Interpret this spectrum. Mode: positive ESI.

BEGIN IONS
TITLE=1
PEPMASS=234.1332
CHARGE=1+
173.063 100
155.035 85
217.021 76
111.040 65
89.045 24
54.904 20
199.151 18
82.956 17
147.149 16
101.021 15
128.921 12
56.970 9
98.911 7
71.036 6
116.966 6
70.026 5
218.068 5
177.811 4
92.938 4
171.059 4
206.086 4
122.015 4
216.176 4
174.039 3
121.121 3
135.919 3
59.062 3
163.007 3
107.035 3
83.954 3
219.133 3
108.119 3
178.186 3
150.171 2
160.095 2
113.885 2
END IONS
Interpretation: Best ion formula, uncertain: C10H20NO5+. A better scan would help confirm this. Some main peaks are unassigned, so the spectrum may be mixed. RT = 1701 s

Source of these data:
Organism or sample type: Homo sapiens
MS platform: Orbitrap Eclipse
This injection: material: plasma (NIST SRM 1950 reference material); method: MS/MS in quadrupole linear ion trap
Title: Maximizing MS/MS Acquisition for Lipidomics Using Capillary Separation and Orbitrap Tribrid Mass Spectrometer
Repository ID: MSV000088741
